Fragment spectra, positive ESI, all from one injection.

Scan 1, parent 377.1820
87.0443 : 1.00 "C4H7O2+"
83.0494 : 0.79 "C5H7O+"
101.0597 : 0.52 "C5H9O2+"
155.0705 : 0.46 "C8H11O3+"
173.0814 : 0.28 "C8H13O4+"
169.0865 : 0.26 "C9H13O3+"
105.0548 : 0.22 "C4H9O3+"
359.2213 : 0.22
191.0917 : 0.18 "C8H15O5+"
187.0970 : 0.14 "C9H15O4+"
350.9737 : 0.07
205.1079 : 0.06 "C9H17O5+"
87.0901 : 0.06
82.9302 : 0.05
Call: Likely formula C17H28O9 ([M+H]+, ion C17H29O9+). This scan alone may not settle the call. Observed at 3.5 min.

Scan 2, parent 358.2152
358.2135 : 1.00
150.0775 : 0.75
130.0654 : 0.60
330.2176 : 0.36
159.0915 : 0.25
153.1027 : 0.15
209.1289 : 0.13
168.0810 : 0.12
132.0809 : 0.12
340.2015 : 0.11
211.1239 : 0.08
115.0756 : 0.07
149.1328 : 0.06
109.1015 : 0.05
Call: Fragments with one fitting formula: 153.1027 C8H13N2O+, 150.0775 C6H8N5+, 149.1328 C11H17+, 132.0809 C9H10N+, 130.0654 C9H8N+, 115.0756 C6H11O2+, 109.1015 C8H13+. Possible markers: 130.0654 (indole methylene). Observed at 3.5 min.

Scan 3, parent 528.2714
291.1704 : 1.00 "C16H23N2O3+"
337.1759 : 0.95 "C17H25N2O5+"
206.0811 : 0.80 "C11H12NO3+"
174.0912 : 0.60 "C11H12NO+"
86.0965 : 0.46 "C5H12N+"
510.2610 : 0.33 "C28H36N3O6+ (loss of H2O)"
224.0924 : 0.29 "C11H14NO4+"
178.0864 : 0.27 "C10H12NO2+"
319.1659 : 0.26 "C17H23N2O4+"
397.1753 : 0.21 "C22H25N2O5+"
142.0499 : 0.18 "C6H8NO3+"
379.1657 : 0.17 "C22H23N2O4+"
91.0543 : 0.15 "C7H7+"
157.0647 : 0.15 "C11H9O+"
Call: Likely formula C28H37N3O7 ([M+H]+, ion C28H38N3O7+). Observed at 3.6 min.

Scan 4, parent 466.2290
155.0704 : 1.00 "C8H11O3+"
87.0442 : 0.51 "C4H7O2+"
173.0810 : 0.39 "C8H13O4+"
259.1180 : 0.33 "C12H19O6+"
191.0913 : 0.20 "C8H15O5+"
277.1285 : 0.16 "C12H21O7+"
105.0549 : 0.11 "C4H9O3+"
241.1074 : 0.10 "C12H17O5+"
345.1544 : 0.08 "C16H25O8+"
363.1661 : 0.04 "C16H27O9+"
Call: [M+NH4]+ of C20H32O11; a weak lead is CC(O)CC(=O)OC(C)CC(=O)OC(C)CC(=O)OC(C)CC(=O)OC(C)CC(=O)O or something close to it. Likely class: Carboxylic acids and derivatives. Observed at 3.6 min.
Structure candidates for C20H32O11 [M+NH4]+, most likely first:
  CC(O)CC(=O)OC(C)CC(=O)OC(C)CC(=O)OC(C)CC(=O)OC(C)CC(=O)O, p=46%
  other, p=54%

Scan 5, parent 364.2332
101.0598 : 1.00 "C5H9O2+"
83.0493 : 0.65 "C5H7O+"
163.0342 : 0.29
201.1121 : 0.23 "C10H17O4+"
219.1231 : 0.19 "C10H19O5+"
119.0703 : 0.17 "C5H11O3+"
183.1015 : 0.17 "C10H15O3+"
164.0376 : 0.15
264.0905 : 0.09
263.0874 : 0.04
364.2280 : 0.04
Call: Tentative composition C17H34NO7+. Observed at 3.6 min.

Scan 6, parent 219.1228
101.0598 : 1.00 "C5H9O2+"
83.0494 : 0.20 "C5H7O+"
119.0703 : 0.05 "C5H11O3+"
Call: Likely formula C10H18O5 ([M+H]+, ion C10H19O5+). Observed at 3.6 min.
Structure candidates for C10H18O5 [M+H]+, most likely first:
  5-(5-hydroxypentanoyloxy)pentanoic acid, O=C(O)CCCCOC(=O)CCCCO, p=9%
  3-(3-hydroxypentanoyloxy)pentanoic acid, CCC(O)CC(=O)OC(CC)CC(=O)O, p=5%
  4-(4-hydroxypentanoyloxy)pentanoic acid, CC(O)CCC(=O)OC(C)CCC(=O)O, p=3%
  other, p=83%

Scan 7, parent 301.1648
83.0494 : 1.00 "C5H7O+"
101.0598 : 0.52 "C5H9O2+"
Call: Tentative composition C15H25O6+. Observed at 3.6 min.
Structure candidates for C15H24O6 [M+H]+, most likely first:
  4,8,12-triethyl-1,5,9-trioxacyclododecane-2,6,10-trione, CCC1CC(=O)OC(CC)CC(=O)OC(CC)CC(=O)O1, p=10%
  1,7,13-trioxacyclooctadecane-2,8,14-trione, O=C1CCCCOC(=O)CCCCOC(=O)CCCCO1, p=4%
  other, p=86%

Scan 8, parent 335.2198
335.2195 : 1.00 "C18H32NaO4+ (precursor)"
317.2090 : 0.12 "C18H30NaO3+ (loss of H2O)"
290.0811 : 0.04
318.2551 : 0.01
Call: Tentative composition C18H32NaO4+. Observed at 3.6 min.

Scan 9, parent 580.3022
389.2076 : 1.00 "C21H29N2O5+"
258.1127 : 0.78 "C15H16NO3+"
86.0966 : 0.68 "C5H12N+"
343.2021 : 0.67 "C20H27N2O3+"
562.2917 : 0.40 "C32H40N3O6+ (loss of H2O)"
174.0917 : 0.40 "C11H12NO+"
371.1975 : 0.30 "C21H27N2O4+"
133.0650 : 0.28 "C9H9O+"
161.0597 : 0.27 "C10H9O2+"
105.0700 : 0.22 "C8H9+"
230.1177 : 0.21 "C14H16NO2+"
142.0499 : 0.21 "C6H8NO3+"
91.0543 : 0.20 "C7H7+"
449.2075 : 0.20 "C26H29N2O5+"
Call: Likely formula C32H41N3O7 ([M+H]+, ion C32H42N3O7+). Observed at 3.8 min.

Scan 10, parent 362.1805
155.0704 : 1.00 "C8H11O3+"
87.0443 : 0.18 "C4H7O2+"
345.1550 : 0.12 "C16H25O8+ (loss of NH3)"
259.1182 : 0.10 "C12H19O6+"
173.0814 : 0.08 "C8H13O4+"
241.1060 : 0.06
141.0498 : 0.04
95.0857 : 0.03
131.9351 : 0.03
180.0874 : 0.03
Call: [M+NH4]+ of C16H24O8; best candidate, uncertain: CC1CC(=O)OC(C)CC(=O)OC(C)CC(=O)OC(C)CC(=O)O1. Observed at 3.9 min.
Structure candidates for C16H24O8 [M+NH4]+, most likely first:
  CC1CC(=O)OC(C)CC(=O)OC(C)CC(=O)OC(C)CC(=O)O1, p=60%
  other, p=40%

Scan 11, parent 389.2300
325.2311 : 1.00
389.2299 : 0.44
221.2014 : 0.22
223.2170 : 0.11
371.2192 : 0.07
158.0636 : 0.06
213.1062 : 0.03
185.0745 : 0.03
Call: Tentative composition C21H34NaO5+. This ion alone may not settle the call. Much of the strong signal is not assigned to this ion. Observed at 3.9 min.

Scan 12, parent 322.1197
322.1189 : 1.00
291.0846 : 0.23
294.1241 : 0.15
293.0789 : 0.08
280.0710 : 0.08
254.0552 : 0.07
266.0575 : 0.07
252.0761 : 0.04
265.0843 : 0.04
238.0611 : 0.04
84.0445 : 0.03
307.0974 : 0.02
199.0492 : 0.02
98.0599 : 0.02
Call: Mass differences fit CO to 294.1241, C4H8 to 266.0575. Fragments with one fitting formula: 84.0445 C4H6NO+. Observed at 3.9 min.

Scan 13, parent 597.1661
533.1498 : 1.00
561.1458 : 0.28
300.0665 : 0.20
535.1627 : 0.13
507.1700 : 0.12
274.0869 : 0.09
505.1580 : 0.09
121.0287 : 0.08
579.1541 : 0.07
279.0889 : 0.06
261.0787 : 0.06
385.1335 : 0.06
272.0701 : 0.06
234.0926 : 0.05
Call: Mass differences fit 2 H2O to 561.1458, CH2O2 + H2O to 533.1498. Ranked ion formulas (unconfirmed): C36H25N2O7+, score 0.70. If right, neutral C36H24N2O7, [M+H]+. Assuming C36H25N2O7+: peaks explained: 579.1541 C36H23N2O6+, 561.1458 C36H21N2O5+, 533.1498 C35H21N2O4+, 507.1700 C34H23N2O3+, 385.1335 C27H17N2O+, 300.0665 C19H10NO3+, 274.0869 C18H12NO2+, 272.0701 C18H10NO2+, 234.0926 C16H12NO+, 121.0287 C7H5O2+. Observed at 4.0 min.

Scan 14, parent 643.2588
643.2576 : 1.00 "C28H44NaO15+ (precursor)"
281.1002 : 0.47 "C12H18NaO6+"
195.0623 : 0.29 "C8H12NaO4+"
367.1375 : 0.27
385.1469 : 0.13 "C16H26NaO9+"
453.1722 : 0.13 "C20H30NaO10+"
299.1110 : 0.11 "C12H20NaO7+"
213.0740 : 0.10 "C8H14NaO5+"
471.1841 : 0.06 "C20H32NaO11+"
398.1125 : 0.06
227.1099 : 0.05
222.7731 : 0.05
201.1098 : 0.04 "C8H18NaO4+"
149.9783 : 0.04
Call: [M+Na]+ of C28H44O15; best candidate, uncertain: CC(O)CC(=O)OC(C)CC(=O)OC(C)CC(=O)OC(C)CC(=O)OC(C)CC(=O)OC(C)CC(=O)OC(C)CC(=O)O. Likely class: Carboxylic acids and derivatives. Observed at 4.1 min.
Structure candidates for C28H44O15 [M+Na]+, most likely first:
  CC(O)CC(=O)OC(C)CC(=O)OC(C)CC(=O)OC(C)CC(=O)OC(C)CC(=O)OC(C)CC(=O)OC(C)CC(=O)O, p=66%
  other, p=34%

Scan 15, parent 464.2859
83.0494 : 1.00 "C5H7O+"
101.0599 : 0.76 "C5H9O2+"
183.1018 : 0.41 "C10H15O3+"
201.1122 : 0.31 "C10H17O4+"
163.0341 : 0.19
219.1231 : 0.17 "C10H19O5+"
301.1658 : 0.14 "C15H25O6+"
319.1778 : 0.09
119.0705 : 0.09 "C5H11O3+"
164.0380 : 0.07
464.2912 : 0.07 "C22H42NO9+ (precursor)"
283.1547 : 0.05
364.1435 : 0.04
263.0879 : 0.04
Call: Likely formula C22H38O9 ([M+NH4]+, ion C22H42NO9+). Observed at 4.1 min.

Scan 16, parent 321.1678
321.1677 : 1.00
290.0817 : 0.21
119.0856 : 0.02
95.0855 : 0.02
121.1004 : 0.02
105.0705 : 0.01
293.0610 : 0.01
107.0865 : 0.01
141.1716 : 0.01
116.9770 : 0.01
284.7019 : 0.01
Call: Tentative composition C16H26NaO5+. This scan alone may not settle the call. Observed at 4.2 min.

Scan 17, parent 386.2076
200.1282 : 1.00 "C10H18NO3+"
159.0919 : 0.40 "C10H11N2+"
126.0915 : 0.37 "C7H12NO+"
168.1022 : 0.30 "C9H14NO2+"
228.1233 : 0.05 "C11H18NO4+"
196.0973 : 0.05 "C10H14NO3+"
214.1082 : 0.05 "C10H16NO4+"
132.0811 : 0.04
386.2065 : 0.03 "C21H28N3O4+ (precursor)"
255.1349 : 0.03
96.0809 : 0.03
Call: Tentative composition C21H28N3O4+. Observed at 4.2 min.

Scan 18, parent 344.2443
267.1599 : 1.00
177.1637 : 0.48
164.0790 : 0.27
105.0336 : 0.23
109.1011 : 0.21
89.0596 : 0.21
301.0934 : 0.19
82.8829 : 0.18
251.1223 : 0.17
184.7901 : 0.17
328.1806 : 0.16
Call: Fragments with one fitting formula: 109.1011 C8H13+, 89.0596 C4H9O2+. Possible markers: 89.0596 (polyethylene glycol unit). Ranked ion formulas (unconfirmed): C18H34NO5+, score 0.37. Observed at 4.2 min.

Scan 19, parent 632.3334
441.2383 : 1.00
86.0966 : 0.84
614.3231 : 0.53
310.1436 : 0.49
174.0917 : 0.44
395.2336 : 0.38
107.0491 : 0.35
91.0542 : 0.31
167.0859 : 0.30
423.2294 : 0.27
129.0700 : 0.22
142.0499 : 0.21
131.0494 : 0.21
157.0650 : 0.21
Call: Mass differences fit H2O to 614.3231. Fragments with one fitting formula: 142.0499 C6H8NO3+, 129.0700 C10H9+, 107.0491 C7H7O+, 91.0542 C7H7+, 86.0966 C5H12N+. Possible markers: 91.0542 (benzyl or tropylium), 86.0966 (leucine or isoleucine immonium). Ranked ion formulas (unconfirmed): C36H46N3O7+, score 0.47. Observed at 4.2 min.

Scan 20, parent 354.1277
150.0776 : 1.00
354.1273 : 0.96 "C19H20N3O2S+ (precursor)"
339.1039 : 0.96 "C18H17N3O2S+•"
336.1168 : 0.58 "C19H18N3OS+ (loss of H2O)"
307.0775 : 0.42 "C17H13N3OS+•"
313.1776 : 0.22
293.0619 : 0.11 "C16H11N3OS+•"
313.0667 : 0.09
306.0693 : 0.09 "C17H12N3OS+ (loss of C2H8O)"
321.0933 : 0.08
292.0554 : 0.05
279.0453 : 0.04
Call: Likely formula C19H19N3O2S ([M+H]+, ion C19H20N3O2S+). Observed at 4.2 min.

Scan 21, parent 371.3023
371.3022 : 1.00 "C19H39N4O3+ (precursor)"
172.1082 : 0.44 "C7H14N3O2+"
354.2756 : 0.19 "C19H36N3O3+ (loss of NH3)"
312.2535 : 0.11 "C18H34NO3+ (loss of CH5N3)"
130.0863 : 0.11 "C6H12NO2+"
115.0864 : 0.04 "C5H11N2O+"
112.0869 : 0.03 "C5H10N3+"
295.1633 : 0.03
305.0718 : 0.03
173.0936 : 0.03
109.1008 : 0.03 "C8H13+"
311.2698 : 0.03 "C18H35N2O2+ (loss of CH4N2O)"
328.0722 : 0.02
182.1365 : 0.02
Call: [M+H]+ of C19H38N4O3; a weak lead is CCCCCCCCCCCC(=O)NC(CCCN=C(N)N)C(=O)OC or something close to it. Observed at 4.2 min.
Structure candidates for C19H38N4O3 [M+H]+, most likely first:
  CCCCCCCCCCCC(=O)NC(CCCN=C(N)N)C(=O)OC, p=52%
  other, p=48%

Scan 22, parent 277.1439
149.0235 : 1.00 "C8H5O3+"
175.0755 : 0.13 "C11H11O2+"
203.0703 : 0.10 "C12H11O3+ (loss of C4H10O)"
277.1437 : 0.04 "C16H21O4+ (precursor)"
Call: Likely formula C16H20O4 ([M+H]+, ion C16H21O4+). Observed at 4.2 min.

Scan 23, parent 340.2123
149.0235 : 1.00 "C8H5O3+"
136.0619 : 0.44
277.1435 : 0.27 "C16H21O4+ (loss of C2H9NO)"
203.0707 : 0.12
153.0372 : 0.06
205.0859 : 0.05
175.0754 : 0.04
130.0656 : 0.03
Call: Likely formula C18H26O5 ([M+NH4]+, ion C18H30NO5+). Observed at 4.2 min.

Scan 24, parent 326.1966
149.0235 : 1.00 "C8H5O3+"
277.1437 : 0.29 "C16H21O4+ (loss of CH7NO)"
130.0651 : 0.11
203.0708 : 0.09
205.0863 : 0.06
175.0752 : 0.04 "C11H11O2+"
Call: Likely formula C17H24O5 ([M+NH4]+, ion C17H28NO5+). Observed at 4.3 min.

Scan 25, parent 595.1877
188.0707 : 1.00 "C11H10NO2+"
595.1862 : 0.68 "C37H27N2O6+ (precursor)"
352.1335 : 0.55 "C24H18NO2+"
216.0660 : 0.35 "C12H10NO3+"
563.1608 : 0.33 "C36H23N2O5+ (loss of CH4O)"
379.1199 : 0.30 "C25H17NO3+•"
535.1647 : 0.28 "C35H23N2O4+ (loss of C2H4O2)"
380.1292 : 0.26 "C25H18NO3+"
545.1498 : 0.16 "C36H21N2O4+ (loss of CH6O2)"
507.1704 : 0.14 "C34H23N2O3+ (loss of C3H4O3)"
274.0848 : 0.13 "C15H14O5+•"
234.0910 : 0.13 "C16H12NO+"
517.1570 : 0.11 "C35H21N2O3+ (loss of C2H6O3)"
567.1970 : 0.10
Call: Likely formula C37H26N2O6 ([M+H]+, ion C37H27N2O6+). Observed at 4.3 min.

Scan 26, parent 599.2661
599.2671 : 1.00 "C27H44NaO13+ (precursor)"
558.1506 : 0.84
295.1155 : 0.19 "C13H20NaO6+"
209.0782 : 0.18 "C9H14NaO4+"
395.1695 : 0.17
309.1310 : 0.14 "C14H22NaO6+"
313.1258 : 0.13 "C13H22NaO7+"
195.0632 : 0.11 "C8H12NaO4+"
227.0893 : 0.09 "C9H16NaO5+"
327.1422 : 0.09 "C14H24NaO7+"
413.1785 : 0.08 "C18H30NaO9+"
481.2027 : 0.08 "C22H34NaO10+"
499.2117 : 0.06
223.0953 : 0.05 "C10H16NaO4+"
Call: Likely formula C27H44O13 ([M+Na]+, ion C27H44NaO13+). This ion alone may not settle the call. Observed at 4.4 min.

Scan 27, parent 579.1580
561.1450 : 1.00 "C36H21N2O5+ (loss of H2O)"
533.1501 : 0.78 "C35H21N2O4+ (loss of CH2O2)"
517.1550 : 0.78 "C35H21N2O3+ (loss of CH2O3)"
457.1191 : 0.35 "C29H17N2O4+"
272.0710 : 0.28 "C18H10NO2+"
516.1477 : 0.26 "C35H20N2O3+•"
505.1553 : 0.25 "C34H21N2O3+ (loss of C2H2O3)"
433.1193 : 0.17 "C27H17N2O4+"
244.0761 : 0.14 "C17H10NO+"
489.1607 : 0.14 "C34H21N2O2+ (loss of C2H2O4)"
121.0285 : 0.13 "C7H5O2+"
387.1127 : 0.11 "C26H15N2O2+"
579.1608 : 0.10 "C36H23N2O6+ (precursor)"
544.1421 : 0.10
Call: Likely formula C36H22N2O6 ([M+H]+, ion C36H23N2O6+). Observed at 4.4 min.

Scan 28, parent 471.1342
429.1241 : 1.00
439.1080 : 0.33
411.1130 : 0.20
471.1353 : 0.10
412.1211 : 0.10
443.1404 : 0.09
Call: Mass differences fit CH4O to 439.1080, C2H2O to 429.1241, C2H4O2 to 411.1130. Ranked ion formulas (unconfirmed): C17H27O15+, score 0.66; C30H19N2O4+, score 0.17. If right, neutral C17H26O15, [M+H]+. Assuming C17H27O15+: peaks explained: 443.1404 C16H27O14+, 439.1080 C16H23O14+, 429.1241 C15H25O14+, 411.1130 C15H23O13+. Observed at 4.4 min.

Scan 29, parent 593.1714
429.1239 : 1.00 "C28H17N2O3+"
439.1081 : 0.39 "C29H15N2O3+"
533.1494 : 0.29 "C35H21N2O4+ (loss of C2H4O2)"
561.1456 : 0.20 "C36H21N2O5+ (loss of CH4O)"
272.0707 : 0.18 "C18H10NO2+"
443.1400 : 0.16 "C29H19N2O3+"
411.1129 : 0.16 "C28H15N2O2+"
506.1628 : 0.14
412.1204 : 0.12
534.1584 : 0.12 "C35H22N2O4+•"
471.1343 : 0.11 "C30H19N2O4+"
490.1689 : 0.11 "C34H22N2O2+•"
244.0757 : 0.09 "C17H10NO+"
505.1504 : 0.09
Call: Tentative composition C37H25N2O6+. This scan alone may not settle the call. Observed at 4.4 min.

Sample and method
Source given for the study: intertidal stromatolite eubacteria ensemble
Instrument: Q Exactive
Preparation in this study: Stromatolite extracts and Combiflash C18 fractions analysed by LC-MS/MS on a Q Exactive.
Material: stromatolite
Setting: intertidal pool
Flag: 10
Project: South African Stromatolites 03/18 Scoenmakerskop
